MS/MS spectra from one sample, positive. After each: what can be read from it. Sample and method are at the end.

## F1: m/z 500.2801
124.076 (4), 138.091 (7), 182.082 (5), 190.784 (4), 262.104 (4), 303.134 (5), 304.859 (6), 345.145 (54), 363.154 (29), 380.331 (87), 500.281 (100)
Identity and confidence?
Ion formula C27H43NNaO4S+; adduct and structure open. Another ion of the same compound would help confirm this. RT 4.2 min.

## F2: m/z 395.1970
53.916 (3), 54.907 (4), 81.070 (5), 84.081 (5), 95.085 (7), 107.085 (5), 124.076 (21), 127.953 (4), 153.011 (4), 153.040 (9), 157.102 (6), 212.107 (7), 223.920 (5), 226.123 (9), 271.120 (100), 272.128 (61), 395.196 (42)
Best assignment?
Tentative composition C23H27N2O4+. RT 4.3 min.
Fragment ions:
- 81.070: C6H9+
- 84.081: C5H10N+
- 95.085: C7H11+
- 107.085: C8H11+
- 124.076: C7H10NO+
- 157.102: C12H13+
- 212.107: C14H14NO+
- 226.123: C15H16NO+
- 271.120: C16H17NO3+•
- 272.128: C16H18NO3+
- 395.196: precursor

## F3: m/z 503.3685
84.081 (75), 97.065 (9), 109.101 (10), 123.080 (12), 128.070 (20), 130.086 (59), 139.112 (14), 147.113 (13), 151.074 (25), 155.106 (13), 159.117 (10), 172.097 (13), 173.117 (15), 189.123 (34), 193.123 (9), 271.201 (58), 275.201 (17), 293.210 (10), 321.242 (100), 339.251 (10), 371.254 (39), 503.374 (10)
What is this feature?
By mass alone: 173.117 C9H17O3+, 172.097 C8H14NO3+, 159.117 C12H15+, 155.106 C9H15O2+, 147.113 C6H15N2O2+, 139.112 C9H15O+, 130.086 C6H12NO2+, 128.070 C6H10NO2+, 123.080 C8H11O+, 109.101 C8H13+, 97.065 C6H9O+, 84.081 C5H10N+. Ranked ion formulas (unconfirmed): C26H51N2O7+ 0.24. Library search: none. RT 4.3 min.

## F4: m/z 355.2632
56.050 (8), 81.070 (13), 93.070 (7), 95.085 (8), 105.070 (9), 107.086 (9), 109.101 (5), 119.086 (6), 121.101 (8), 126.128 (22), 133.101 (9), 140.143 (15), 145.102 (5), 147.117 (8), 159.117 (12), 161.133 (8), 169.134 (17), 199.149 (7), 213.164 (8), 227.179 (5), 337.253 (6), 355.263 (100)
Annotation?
Tentative composition C24H35O2+. RT 4.3 min.
Chance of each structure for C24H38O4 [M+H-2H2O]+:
- 7alpha-hydroxy-3-oxo-5beta-cholan-24-oate, CC(CCC(=O)O)C1CCC2C3C(O)CC4CC(=O)CCC4(C)C3CCC12C (0.06)
- CC(CCC(=O)O)C1CCC2C3CC(=O)C4CC(O)CCC4(C)C3CCC12C (0.05)
- Apocholic acid, CC(CCC(=O)O)C1CCC2=C3CCC4CC(O)CCC4(C)C3CC(O)C21C (0.04)
- none of these (0.85)
Fragment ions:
- 81.070: C6H9+
- 93.070: C7H9+
- 95.085: C7H11+
- 105.070: C8H9+
- 107.086: C8H11+
- 109.101: C8H13+
- 119.086: C9H11+
- 121.101: C9H13+
- 133.101: C10H13+
- 145.102: C11H13+
- 147.117: C11H15+
- 159.117: C12H15+
- 161.133: C12H17+
- 199.149: C15H19+
- 213.164: C16H21+
- 227.179: C17H23+
- 337.253: C24H33O+ loss of H2O
- 355.263: precursor

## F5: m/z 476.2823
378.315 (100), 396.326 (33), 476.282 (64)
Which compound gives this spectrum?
Tentative composition C27H42NO4S+. Class: Steroids and steroid derivatives. RT 4.3 min.
Fragment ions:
- 378.315: C27H40N+ loss of H2O4S
- 396.326: C27H42NO+ loss of SO3
- 476.282: precursor

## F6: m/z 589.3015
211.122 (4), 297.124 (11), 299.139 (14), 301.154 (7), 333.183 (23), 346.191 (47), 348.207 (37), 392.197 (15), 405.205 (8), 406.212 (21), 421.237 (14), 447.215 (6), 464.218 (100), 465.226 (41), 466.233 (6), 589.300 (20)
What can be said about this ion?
Likely formula C33H40N4O6 ([M+H]+, ion C33H41N4O6+). Class: Tetrapyrroles and derivatives. RT 4.3 min.
Chance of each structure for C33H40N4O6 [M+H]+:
- CC=C1C(=CC2=NC(=Cc3[nH]c(CC4NC(=O)C(CC)=C4C)c(C)c3CCC(=O)O)C(CCC(=O)O)=C2C)NC(=O)C1C (in silico) (0.10)
- none of these (0.90)
Fragment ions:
- 297.124: C17H17N2O3+
- 299.139: C17H19N2O3+
- 301.154: C17H21N2O3+
- 333.183: C21H23N3O+•
- 346.191: C22H24N3O+
- 348.207: C22H26N3O+
- 392.197: C23H26N3O3+
- 406.212: C24H28N3O3+
- 421.237: C27H33O4+
- 464.218: C26H30N3O5+
- 466.233: C26H32N3O5+
- 589.300: precursor

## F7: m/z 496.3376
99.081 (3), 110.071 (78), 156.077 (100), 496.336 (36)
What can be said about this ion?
Tentative composition C26H46N3O6+. Another ion of the same compound would help confirm this. RT 4.3 min.
Fragment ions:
- 110.071: C5H8N3+
- 156.077: C6H10N3O2+
- 496.336: precursor

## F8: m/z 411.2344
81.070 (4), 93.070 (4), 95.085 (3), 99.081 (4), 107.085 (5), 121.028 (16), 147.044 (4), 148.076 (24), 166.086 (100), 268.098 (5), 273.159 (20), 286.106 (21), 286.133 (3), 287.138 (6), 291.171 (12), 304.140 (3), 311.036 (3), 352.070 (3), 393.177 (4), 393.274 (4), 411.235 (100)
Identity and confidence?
By mass alone: 107.085 C8H11+. Formula: undetermined. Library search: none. RT 4.3 min.

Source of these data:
Source given for the study: environmental samples
Mass spectrometer: Q Exactive
This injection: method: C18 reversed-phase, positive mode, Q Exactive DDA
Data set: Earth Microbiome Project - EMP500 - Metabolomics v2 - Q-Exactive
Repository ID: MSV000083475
